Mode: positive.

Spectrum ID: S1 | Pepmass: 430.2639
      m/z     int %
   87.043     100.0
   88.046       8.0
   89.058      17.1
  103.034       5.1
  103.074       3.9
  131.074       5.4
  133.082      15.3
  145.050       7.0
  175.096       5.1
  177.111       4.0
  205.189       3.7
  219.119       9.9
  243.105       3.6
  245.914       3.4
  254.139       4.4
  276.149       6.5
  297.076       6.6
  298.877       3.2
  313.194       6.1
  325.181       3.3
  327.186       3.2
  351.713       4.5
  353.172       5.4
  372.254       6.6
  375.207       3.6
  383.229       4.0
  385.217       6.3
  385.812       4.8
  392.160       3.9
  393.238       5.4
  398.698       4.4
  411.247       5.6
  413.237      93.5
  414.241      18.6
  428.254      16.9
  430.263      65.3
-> Tentative composition C18H40NO10+. Another ion of the same compound would help confirm this. It comes off at 2.9 min.
Peak assignments: 430.263 C18H40NO10+ (precursor); 413.237 C18H37O10+; 175.096 C8H15O4+; 145.050 C6H9O4+; 87.043 C4H7O2+

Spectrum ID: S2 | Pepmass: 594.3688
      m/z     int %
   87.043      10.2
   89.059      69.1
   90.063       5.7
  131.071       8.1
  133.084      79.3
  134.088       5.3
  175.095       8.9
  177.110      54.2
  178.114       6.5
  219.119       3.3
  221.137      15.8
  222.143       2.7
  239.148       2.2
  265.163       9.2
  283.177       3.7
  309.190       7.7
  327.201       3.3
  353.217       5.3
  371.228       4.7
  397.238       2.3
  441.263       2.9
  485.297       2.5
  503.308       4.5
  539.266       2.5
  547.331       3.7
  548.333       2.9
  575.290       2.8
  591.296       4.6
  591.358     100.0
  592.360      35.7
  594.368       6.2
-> C25H56NO14+; most likely C25H52O14 as [M+NH4]+. No structure assigned. Much of the strong signal is not assigned to this ion. It comes off at 2.9 min.

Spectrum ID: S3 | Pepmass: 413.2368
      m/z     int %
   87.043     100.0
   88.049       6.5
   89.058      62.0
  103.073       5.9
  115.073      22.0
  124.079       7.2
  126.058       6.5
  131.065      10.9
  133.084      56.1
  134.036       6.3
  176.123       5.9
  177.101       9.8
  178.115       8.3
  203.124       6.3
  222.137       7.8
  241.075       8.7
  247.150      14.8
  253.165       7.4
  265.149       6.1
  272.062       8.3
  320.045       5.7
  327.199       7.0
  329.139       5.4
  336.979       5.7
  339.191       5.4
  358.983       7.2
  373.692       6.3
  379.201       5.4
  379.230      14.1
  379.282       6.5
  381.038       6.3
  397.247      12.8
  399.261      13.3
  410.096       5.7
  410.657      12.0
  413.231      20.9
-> Tentative composition C18H37O10+. A better scan would help confirm this. It comes off at 2.9 min.

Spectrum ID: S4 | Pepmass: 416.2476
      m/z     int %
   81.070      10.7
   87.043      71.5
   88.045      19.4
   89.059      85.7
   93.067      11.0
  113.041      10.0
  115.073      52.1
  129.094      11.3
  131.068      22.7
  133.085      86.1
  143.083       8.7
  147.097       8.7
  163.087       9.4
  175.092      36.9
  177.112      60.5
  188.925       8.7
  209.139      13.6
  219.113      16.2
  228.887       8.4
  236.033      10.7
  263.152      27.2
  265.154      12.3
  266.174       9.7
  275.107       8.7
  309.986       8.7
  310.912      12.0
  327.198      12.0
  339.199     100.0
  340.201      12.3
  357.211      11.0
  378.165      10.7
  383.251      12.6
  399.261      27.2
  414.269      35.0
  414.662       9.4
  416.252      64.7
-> Small ions: 89.059 C4H9O2+, 87.043 C4H7O2+, 81.070 C6H9+. Commonly read as 89.059 (polyethylene glycol unit), though other structures fit. Formula: undetermined. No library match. It comes off at 2.9 min.

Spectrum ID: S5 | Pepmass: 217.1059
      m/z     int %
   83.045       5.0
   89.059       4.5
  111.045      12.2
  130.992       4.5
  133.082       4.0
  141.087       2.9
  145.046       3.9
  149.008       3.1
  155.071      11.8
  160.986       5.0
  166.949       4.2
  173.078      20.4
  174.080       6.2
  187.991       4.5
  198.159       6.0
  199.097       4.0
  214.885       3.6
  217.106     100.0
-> Ion formula C9H14N4NaO+; adduct and structure open. It comes off at 2.8 min.

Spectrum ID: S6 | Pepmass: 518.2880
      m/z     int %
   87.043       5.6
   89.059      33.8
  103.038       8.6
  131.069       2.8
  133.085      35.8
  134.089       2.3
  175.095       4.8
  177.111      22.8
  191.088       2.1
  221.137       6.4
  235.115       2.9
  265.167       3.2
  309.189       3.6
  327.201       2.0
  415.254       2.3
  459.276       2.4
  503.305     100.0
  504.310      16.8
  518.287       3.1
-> Small ions: 103.038 C4H7O3+, 89.059 C4H9O2+. Commonly read as 89.059 (polyethylene glycol unit), though other structures fit. Formula: undetermined. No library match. It comes off at 2.8 min.

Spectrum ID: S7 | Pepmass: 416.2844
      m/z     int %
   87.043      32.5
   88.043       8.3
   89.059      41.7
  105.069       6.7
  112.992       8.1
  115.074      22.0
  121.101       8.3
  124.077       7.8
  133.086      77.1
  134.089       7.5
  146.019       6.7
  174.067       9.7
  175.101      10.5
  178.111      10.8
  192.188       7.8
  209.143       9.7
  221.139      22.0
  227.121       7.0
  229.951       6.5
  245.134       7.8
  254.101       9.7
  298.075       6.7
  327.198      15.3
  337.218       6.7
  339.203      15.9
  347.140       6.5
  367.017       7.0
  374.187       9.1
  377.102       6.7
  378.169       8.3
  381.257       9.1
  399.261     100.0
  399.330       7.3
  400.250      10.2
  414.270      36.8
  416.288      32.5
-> Tentative composition C18H42NO9+. A better scan would help confirm this. It comes off at 2.9 min.

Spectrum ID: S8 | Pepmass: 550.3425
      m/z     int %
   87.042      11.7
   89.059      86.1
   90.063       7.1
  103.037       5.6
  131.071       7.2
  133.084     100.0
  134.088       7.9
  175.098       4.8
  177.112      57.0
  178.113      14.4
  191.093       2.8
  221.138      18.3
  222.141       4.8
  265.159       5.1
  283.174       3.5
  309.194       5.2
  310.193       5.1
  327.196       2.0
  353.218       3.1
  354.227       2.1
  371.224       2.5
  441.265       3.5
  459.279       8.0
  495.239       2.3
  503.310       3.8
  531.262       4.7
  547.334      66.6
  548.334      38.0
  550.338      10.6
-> Ion formula C23H52NO13+; adduct and structure open. A better scan would help confirm this. Much of the strong signal is not assigned to this ion. It comes off at 2.8 min.

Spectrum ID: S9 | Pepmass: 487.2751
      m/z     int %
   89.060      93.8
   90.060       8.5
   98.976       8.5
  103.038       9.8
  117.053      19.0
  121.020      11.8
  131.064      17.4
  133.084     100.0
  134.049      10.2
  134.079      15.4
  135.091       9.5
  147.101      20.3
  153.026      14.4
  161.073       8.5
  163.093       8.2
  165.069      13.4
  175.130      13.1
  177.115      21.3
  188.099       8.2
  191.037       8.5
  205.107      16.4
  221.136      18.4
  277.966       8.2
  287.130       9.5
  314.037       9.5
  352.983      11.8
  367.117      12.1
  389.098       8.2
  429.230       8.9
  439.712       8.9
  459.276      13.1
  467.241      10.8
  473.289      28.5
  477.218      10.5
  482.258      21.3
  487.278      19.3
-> Tentative composition C21H43O12+. Much of the strong signal is not assigned to this ion. It comes off at 3.0 min.

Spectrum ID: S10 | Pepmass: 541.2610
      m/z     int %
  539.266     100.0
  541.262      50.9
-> Ion formula C22H46KO12+; adduct and structure open. Another ion of the same compound would help confirm this. Much of the strong signal is not assigned to this ion. It comes off at 2.8 min.

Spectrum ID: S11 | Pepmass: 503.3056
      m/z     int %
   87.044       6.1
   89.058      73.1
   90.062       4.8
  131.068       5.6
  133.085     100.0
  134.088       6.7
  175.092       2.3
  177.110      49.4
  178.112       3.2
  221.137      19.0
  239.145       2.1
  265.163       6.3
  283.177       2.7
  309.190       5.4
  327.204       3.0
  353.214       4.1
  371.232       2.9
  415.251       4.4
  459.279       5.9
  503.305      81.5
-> Ion formula C22H47O12+; adduct and structure open. A better scan would help confirm this. It comes off at 2.8 min.

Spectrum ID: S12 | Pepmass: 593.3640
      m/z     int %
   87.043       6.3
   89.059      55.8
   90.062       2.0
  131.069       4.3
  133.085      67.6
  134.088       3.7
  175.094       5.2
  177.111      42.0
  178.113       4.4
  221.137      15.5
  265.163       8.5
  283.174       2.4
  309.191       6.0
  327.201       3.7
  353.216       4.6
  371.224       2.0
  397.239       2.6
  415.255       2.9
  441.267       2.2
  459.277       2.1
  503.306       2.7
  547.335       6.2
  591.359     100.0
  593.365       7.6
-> Small ions: 89.059 C4H9O2+, 87.043 C4H7O2+. Commonly read as 89.059 (polyethylene glycol unit), though other structures fit. Formula: undetermined. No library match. It comes off at 2.9 min.

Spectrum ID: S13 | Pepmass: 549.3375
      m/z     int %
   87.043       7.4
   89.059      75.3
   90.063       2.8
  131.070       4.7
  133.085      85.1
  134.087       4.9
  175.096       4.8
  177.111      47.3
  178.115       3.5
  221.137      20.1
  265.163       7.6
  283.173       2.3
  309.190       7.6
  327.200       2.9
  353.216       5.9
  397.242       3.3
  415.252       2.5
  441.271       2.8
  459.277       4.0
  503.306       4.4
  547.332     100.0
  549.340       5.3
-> Small ions: 89.059 C4H9O2+, 87.043 C4H7O2+. Commonly read as 89.059 (polyethylene glycol unit), though other structures fit. Formula: undetermined. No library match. It comes off at 2.9 min.

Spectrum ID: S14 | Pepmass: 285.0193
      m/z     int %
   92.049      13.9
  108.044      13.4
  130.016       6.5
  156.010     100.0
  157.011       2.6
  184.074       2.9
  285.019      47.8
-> [M+H]+ of C10H9ClN4O2S, probably Sulfachloropyridazine, Nc1ccc(S(=O)(=O)Nc2ccc(Cl)nn2)cc1. Class: Benzene and substituted derivatives. It comes off at 2.8 min.
Ranked candidates for C10H9ClN4O2S [M+H]+: 0.89 Sulfachloropyridazine, Nc1ccc(S(=O)(=O)Nc2ccc(Cl)nn2)cc1; 0.04 Sulfaclozine, Nc1ccc(S(=O)(=O)Nc2cncc(Cl)n2)cc1; 0.07 none of these
Peak assignments: 285.019 C10H10ClN4O2S+ (precursor); 130.016 C4H5ClN3+ from *Nc1ccc(Cl)nn1; 108.044 C6H6NO+; 92.049 C6H6N+ from *c1ccc(N)cc1

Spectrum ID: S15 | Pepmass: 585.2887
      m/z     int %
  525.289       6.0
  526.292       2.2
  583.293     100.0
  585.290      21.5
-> Tentative composition C24H50KO13+. A better scan would help confirm this. Much of the strong signal is not assigned to this ion. It comes off at 2.9 min.

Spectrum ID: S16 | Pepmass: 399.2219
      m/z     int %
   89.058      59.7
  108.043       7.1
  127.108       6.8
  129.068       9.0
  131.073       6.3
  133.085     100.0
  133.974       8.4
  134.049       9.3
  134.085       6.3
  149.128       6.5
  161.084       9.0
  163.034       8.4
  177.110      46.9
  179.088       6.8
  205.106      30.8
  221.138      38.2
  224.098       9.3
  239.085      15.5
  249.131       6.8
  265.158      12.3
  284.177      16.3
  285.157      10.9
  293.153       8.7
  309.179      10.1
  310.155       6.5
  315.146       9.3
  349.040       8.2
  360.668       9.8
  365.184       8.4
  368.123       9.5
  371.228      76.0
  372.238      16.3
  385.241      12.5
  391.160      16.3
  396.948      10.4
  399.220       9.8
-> C17H35O10+; most likely C17H34O10 as [M+H]+. No structure assigned. Class: Carboxylic acids and derivatives. It comes off at 2.8 min.
Ranked candidates for C17H34O10 [M+H]+: 0.38 O=C(O)CCOCCOCCOCCOCCOCCOCCOCCO; 0.06 COC(=O)COCCOCCOCCOCCOCCOCCOCCO; 0.56 none of these
Peak assignments: 399.220 C17H35O10+ (precursor); 371.228 C16H35O9+; 221.138 C10H21O5+; 205.106 C9H17O5+

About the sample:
Acquired on: maXis
Study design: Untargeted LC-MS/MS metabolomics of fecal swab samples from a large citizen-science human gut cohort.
Run type: blank
Project: AmericanGut3K dataset
Keywords: Fecal
